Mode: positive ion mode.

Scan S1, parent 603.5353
57.0702:3[C4H9+] 67.0545:7[C5H7+] 69.0696:2[C5H9+] 71.0856:3[C5H11+] 79.0542:2[C6H7+] 81.0703:12[C6H9+] 83.0851:4[C6H11+] 93.0690:2[C7H9+] 95.0857:12[C7H11+] 109.1002:4[C8H13+] 123.1163:4[C9H15+] 127.1472:2[C9H19+] 149.1330:3[C11H17+] 151.1495:2 155.0097:2 263.2363:3[C18H31O+] 267.2670:4[C18H35O+] 603.5338:100[C39H71O4+ (precursor)]
Call: Ion formula probably C39H71O4+. Class: Glycerolipids.

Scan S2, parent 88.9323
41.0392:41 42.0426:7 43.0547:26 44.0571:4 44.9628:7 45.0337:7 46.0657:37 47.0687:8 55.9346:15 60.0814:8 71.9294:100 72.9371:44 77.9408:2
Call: Probably not a sample metabolite as such: iron adduct ion, FeHO2+.

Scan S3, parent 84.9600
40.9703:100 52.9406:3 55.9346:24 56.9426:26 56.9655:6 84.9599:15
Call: Likely inorganic or metal-containing ion.

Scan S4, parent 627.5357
43.0548:8[C3H7+] 57.0704:7[C4H9+] 67.0550:4[C5H7+] 69.0694:9[C5H9+] 71.0859:11[C5H11+] 79.0549:5[C6H7+] 81.0698:6[C6H9+] 83.0847:6[C6H11+] 85.1016:7[C6H13+] 95.0854:12[C7H11+] 119.0843:6 123.1156:4 157.1001:4[C12H13+] 203.1779:7 269.2241:4 341.3043:57[C21H41O3+] 342.3095:5 627.5331:100[C41H71O4+ (precursor)]
Call: Ion formula probably C41H71O4+.

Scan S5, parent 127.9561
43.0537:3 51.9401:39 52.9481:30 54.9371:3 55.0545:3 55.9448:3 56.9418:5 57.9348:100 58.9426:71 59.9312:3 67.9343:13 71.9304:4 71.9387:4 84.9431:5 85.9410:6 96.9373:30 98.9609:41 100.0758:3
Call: Likely inorganic or metal-containing ion.

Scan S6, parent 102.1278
41.0385:8[C3H5+ (C3H11N lost)] 44.0497:17[C2H6N+ (C4H10 lost)] 46.0654:37[C2H8N+ (C4H8 lost)] 57.0694:6[C4H9+ (C2H7N lost)] 57.9348:3 58.0652:100[C3H8N+ (C3H8 lost)] 60.9496:2 72.0804:9[C4H10N+ (C2H6 lost)] 73.9305:3 74.0966:48[C4H12N+ (C2H4 lost)] 87.0667:2 102.1274:29[C6H16N+ (precursor)]
Call: [M+H]+ of C6H15N, probably Triethylamine, CCN(CC)CC. Class: Organonitrogen compounds.
Possible structures for C6H15N [M+H]+ (probability): Triethylamine, CCN(CC)CC 0.80; not listed 0.20

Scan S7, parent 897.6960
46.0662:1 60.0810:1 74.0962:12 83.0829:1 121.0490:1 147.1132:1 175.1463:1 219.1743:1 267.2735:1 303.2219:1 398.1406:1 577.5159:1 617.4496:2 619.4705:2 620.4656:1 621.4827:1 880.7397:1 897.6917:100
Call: Ion formula probably C57H94NaO6+.

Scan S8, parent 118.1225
44.0500:100[C2H6N+ (C4H10O lost)] 45.0341:50[C2H5O+ (C4H11N lost)] 46.0658:10[C2H8N+ (C4H8O lost)] 58.0660:69[C3H8N+ (C3H8O lost)] 59.0734:41 59.9302:14 67.9344:9 68.9336:9 68.9414:10 71.9298:18 72.0805:63[C4H10N+ (C2H6O lost)] 72.9363:25 73.9375:15 74.0964:44[C4H12N+ (C2H4O lost)] 76.9319:15 85.9376:18 100.1120:50[C6H14N+ (H2O lost)] 118.1222:14[C6H16NO+ (precursor)]
Call: [M+H]+ of C6H15NO, probably N,N-Diethylethanolamine, CCN(CC)CCO. Class: Organonitrogen compounds.
Possible structures for C6H15NO [M+H]+ (probability): N,N-Diethylethanolamine, CCN(CC)CCO 0.76; not listed 0.24

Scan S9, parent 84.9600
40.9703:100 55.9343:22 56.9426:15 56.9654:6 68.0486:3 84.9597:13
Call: Likely inorganic or metal-containing ion.

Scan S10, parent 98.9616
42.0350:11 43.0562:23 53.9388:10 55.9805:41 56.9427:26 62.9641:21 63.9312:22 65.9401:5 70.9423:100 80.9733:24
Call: Likely inorganic or metal-containing ion.

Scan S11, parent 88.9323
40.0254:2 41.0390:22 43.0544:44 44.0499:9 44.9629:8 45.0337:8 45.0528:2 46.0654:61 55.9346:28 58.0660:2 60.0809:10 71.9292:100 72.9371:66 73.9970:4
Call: Probably not a sample metabolite as such: iron adduct ion, FeHO2+.

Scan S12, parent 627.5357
57.0701:6[C4H9+] 71.0857:7[C5H11+] 79.0542:6[C6H7+] 85.1003:4[C6H13+] 93.0687:5 95.0858:9[C7H11+] 97.1001:4[C7H13+] 105.0702:6[C8H9+] 109.1022:4 119.0852:5[C9H11+] 133.1017:4[C10H13+] 175.1462:5 203.1795:12[C15H23+] 267.2655:6 269.2255:4[C20H29+] 341.3040:57[C21H41O3+] 342.3083:9 627.5349:100[C41H71O4+ (precursor)]
Call: Ion formula probably C41H71O4+.

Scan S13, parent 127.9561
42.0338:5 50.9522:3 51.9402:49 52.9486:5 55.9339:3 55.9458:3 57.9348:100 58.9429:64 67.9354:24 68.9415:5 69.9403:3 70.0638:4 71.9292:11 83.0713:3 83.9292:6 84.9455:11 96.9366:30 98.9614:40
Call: Likely inorganic or metal-containing ion.

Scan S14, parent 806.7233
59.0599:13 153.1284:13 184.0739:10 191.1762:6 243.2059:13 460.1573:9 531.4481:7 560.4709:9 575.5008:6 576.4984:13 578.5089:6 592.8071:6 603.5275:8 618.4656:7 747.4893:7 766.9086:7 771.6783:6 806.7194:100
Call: Small ions: 59.0599 C2H7N2+. No confident formula. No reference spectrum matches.

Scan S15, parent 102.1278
41.0394:7[C3H5+ (C3H11N lost)] 44.0502:6[C2H6N+ (C4H10 lost)] 46.0288:2 46.0650:19[C2H8N+ (C4H8 lost)] 57.0706:8[C4H9+ (C2H7N lost)] 57.9352:3 58.0655:100[C3H8N+ (C3H8 lost)] 72.0812:17[C4H10N+ (C2H6 lost)] 73.9376:4 74.0966:39[C4H12N+ (C2H4 lost)] 102.1275:31[C6H16N+ (precursor)]
Call: [M+H]+ of C6H15N, probably Triethylamine, CCN(CC)CC. Class: Organonitrogen compounds.
Possible structures for C6H15N [M+H]+ (probability): Triethylamine, CCN(CC)CC 0.80; not listed 0.20

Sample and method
Organism or sample type: Homo sapiens
MS platform: 6545 Q-TOF LC/MS
Dose: 40 uL injection
Study: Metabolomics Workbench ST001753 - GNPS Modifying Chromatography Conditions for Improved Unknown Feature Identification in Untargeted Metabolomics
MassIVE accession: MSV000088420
